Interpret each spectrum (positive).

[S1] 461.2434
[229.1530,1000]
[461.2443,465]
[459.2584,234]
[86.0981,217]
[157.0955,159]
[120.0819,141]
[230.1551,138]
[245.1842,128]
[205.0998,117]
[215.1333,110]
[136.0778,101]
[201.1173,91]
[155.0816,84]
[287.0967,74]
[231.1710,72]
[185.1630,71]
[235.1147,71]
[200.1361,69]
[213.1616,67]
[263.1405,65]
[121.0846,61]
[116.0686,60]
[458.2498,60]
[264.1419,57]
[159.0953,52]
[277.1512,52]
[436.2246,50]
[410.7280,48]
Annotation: Ion C20H37N4O6S+, likely [M+H]+ of C20H36N4O6S; structure open. This scan alone may not settle the call. Retention time: 3.3 min.
Annotated peaks: 136.0778 C5H14NOS+; 155.0816 C7H11N2O2+; 157.0955 C7H13N2O2+; 159.0953 C7H15N2S+; 185.1630 C10H21N2O+; 201.1173 C8H17N4S+; 213.1616 C16H21+; 229.1530 C11H21N2O3+; 231.1710 C11H23N2O3+; 235.1147 C14H19OS+; 245.1842 C12H25N2O3+; 287.0967 C10H15N4O6+; 461.2443 precursor

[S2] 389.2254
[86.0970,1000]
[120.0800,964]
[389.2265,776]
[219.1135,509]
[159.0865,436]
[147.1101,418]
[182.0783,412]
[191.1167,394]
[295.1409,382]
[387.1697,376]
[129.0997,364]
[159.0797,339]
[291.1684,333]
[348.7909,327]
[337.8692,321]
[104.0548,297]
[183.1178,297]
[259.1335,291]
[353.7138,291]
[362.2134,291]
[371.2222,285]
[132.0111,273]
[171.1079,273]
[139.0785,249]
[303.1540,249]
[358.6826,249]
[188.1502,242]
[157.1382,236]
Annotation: Losses from the precursor: HCN to 362.2134. Small ions: 86.0970 C5H12N+. Possible markers: 86.0970 (leucine or isoleucine immonium). Retention time: 3.3 min.

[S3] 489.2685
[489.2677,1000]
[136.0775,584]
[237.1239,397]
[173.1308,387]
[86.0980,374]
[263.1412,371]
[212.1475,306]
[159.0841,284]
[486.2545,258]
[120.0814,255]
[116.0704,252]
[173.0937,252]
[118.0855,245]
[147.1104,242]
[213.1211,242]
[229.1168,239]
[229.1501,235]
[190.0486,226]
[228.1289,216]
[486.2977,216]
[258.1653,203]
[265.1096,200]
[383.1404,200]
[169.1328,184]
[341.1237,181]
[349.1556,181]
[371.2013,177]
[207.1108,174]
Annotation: Best ion formula, uncertain: C25H37N4O6+. Another ion of the same compound would help confirm this. Retention time: 3.3 min.
Annotated peaks: 116.0704 C5H10NO2+; 118.0855 C5H12NO2+; 120.0814 C8H10N+; 169.1328 C9H17N2O+; 173.1308 C13H17+; 190.0486 C10H8NO3+; 207.1108 C11H15N2O2+; 213.1211 C10H17N2O3+; 229.1168 C10H17N2O4+; 237.1239 C12H17N2O3+; 263.1412 C19H19O+; 489.2677 precursor

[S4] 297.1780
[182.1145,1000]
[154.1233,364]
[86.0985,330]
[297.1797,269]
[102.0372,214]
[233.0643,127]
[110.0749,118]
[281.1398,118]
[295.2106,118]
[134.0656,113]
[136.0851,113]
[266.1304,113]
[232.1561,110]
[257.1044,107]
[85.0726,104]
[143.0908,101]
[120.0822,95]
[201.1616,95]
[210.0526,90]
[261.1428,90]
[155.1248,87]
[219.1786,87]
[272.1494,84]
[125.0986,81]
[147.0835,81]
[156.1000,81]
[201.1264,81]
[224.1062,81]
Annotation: Best ion formula, uncertain: C15H25N2O4+. This scan alone may not settle the call. Some main peaks are unassigned, so the spectrum may be mixed. Retention time: 3.3 min.

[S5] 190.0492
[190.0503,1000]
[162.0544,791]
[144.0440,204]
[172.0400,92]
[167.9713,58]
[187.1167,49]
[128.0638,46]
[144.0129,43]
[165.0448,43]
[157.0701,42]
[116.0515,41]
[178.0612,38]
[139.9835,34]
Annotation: Ion C10H8NO3+, likely [M+H]+ of C10H7NO3; structure open. This scan alone may not settle the call. Retention time: 3.3 min.
Possible structures for C10H7NO3 [M+H]+ (probability): 0.28 Kynurenic acid, O=C(O)c1cc(=O)c2ccccc2[nH]1; 0.08 8-hydroxy-2-quinolinecarboxylic acid, O=C(O)c1ccc2cccc(O)c2n1; 0.64 other
Annotated peaks: 144.0440 C9H6NO+ (loss of CH2O2); 162.0544 C9H8NO2+ (loss of CO); 172.0400 C10H6NO2+ (loss of H2O); 190.0503 precursor

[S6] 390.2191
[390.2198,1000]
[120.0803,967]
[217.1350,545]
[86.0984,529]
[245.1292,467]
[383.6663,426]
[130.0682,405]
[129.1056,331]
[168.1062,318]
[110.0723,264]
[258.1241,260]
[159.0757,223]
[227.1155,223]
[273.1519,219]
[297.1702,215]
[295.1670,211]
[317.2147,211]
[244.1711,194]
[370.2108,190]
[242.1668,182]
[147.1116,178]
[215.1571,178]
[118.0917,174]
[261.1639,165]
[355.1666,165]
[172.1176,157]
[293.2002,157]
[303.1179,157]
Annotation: Losses from the precursor: HF to 370.2108. Small ions: 172.1176 C6H14N5O+, 147.1116 C6H15N2O2+, 120.0803 C8H10N+. Possible markers: 120.0803 (phenylalanine immonium). Retention time: 3.3 min.

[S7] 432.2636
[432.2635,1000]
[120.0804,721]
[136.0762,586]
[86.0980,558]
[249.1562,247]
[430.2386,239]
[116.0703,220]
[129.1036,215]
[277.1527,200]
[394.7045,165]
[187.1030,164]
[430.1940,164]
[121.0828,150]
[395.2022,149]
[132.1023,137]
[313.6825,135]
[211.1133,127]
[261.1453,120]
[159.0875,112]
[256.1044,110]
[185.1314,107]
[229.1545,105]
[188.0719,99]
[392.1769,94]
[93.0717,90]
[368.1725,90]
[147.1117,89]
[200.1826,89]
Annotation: Small ions: 147.1117 C6H15N2O2+, 136.0762 C8H10NO+, 132.1023 C6H14NO2+, 120.0804 C8H10N+, 116.0703 C5H10NO2+. Possible markers: 136.0762 (tyrosine immonium), 120.0804 (phenylalanine immonium). Retention time: 3.3 min.

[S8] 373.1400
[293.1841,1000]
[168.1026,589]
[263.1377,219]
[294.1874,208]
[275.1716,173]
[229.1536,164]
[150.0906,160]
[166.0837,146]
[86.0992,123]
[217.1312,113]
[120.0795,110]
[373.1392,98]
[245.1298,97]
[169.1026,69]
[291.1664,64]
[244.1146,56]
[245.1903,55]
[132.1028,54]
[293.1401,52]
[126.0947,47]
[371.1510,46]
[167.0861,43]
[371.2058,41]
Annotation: Losses from the precursor: SO3 to 293.1841. Small ions: 132.1028 C6H14NO2+. Retention time: 3.3 min.

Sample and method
Organism or sample type: Mus musculus
Instrument: maXis
Preparation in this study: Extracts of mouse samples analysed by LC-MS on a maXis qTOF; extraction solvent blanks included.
Genotype: Pigr knockout
Model: STAM
Study: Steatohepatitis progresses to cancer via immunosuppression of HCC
Tags: HCC, NAFLD, NASH
